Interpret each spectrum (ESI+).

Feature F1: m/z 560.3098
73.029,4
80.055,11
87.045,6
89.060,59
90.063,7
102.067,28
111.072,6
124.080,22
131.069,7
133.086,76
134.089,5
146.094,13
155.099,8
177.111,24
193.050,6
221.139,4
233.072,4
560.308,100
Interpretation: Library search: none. No formula scored well. Low-mass fragments fit 133.086 C6H13O3+, 89.060 C4H9O2+, 73.029 C3H5O2+. Possible markers: 133.086 (polyethylene glycol unit), 89.060 (polyethylene glycol unit). RT 4.2 min.

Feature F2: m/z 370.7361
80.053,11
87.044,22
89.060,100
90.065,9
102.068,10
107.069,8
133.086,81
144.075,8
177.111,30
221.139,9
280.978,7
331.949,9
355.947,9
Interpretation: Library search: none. No formula scored well. Low-mass fragments fit 133.086 C6H13O3+, 89.060 C4H9O2+, 87.044 C4H7O2+. Possible markers: 133.086 (polyethylene glycol unit), 89.060 (polyethylene glycol unit). RT 3.8 min.

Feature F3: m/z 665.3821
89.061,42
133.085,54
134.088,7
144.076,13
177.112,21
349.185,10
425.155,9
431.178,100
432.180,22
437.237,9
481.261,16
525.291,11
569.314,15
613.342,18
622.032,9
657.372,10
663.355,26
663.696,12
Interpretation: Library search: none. No formula scored well. Low-mass fragments fit 144.076 C5H10N3O2+, 133.085 C6H13O3+. Possible markers: 133.085 (polyethylene glycol unit). RT 4.5 min.

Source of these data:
Source given for the study: Marine Sediment
Mass spectrometer: impact
Study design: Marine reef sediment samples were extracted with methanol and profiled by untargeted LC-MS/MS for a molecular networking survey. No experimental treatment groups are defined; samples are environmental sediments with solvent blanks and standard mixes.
Sample: method: C18 RP-UHPLC, positive mode, Bruker maXis Impact; material: marine reef sediment; extract: 50% methanol
Project: SEED Sediment Samples Dec 2018
Repository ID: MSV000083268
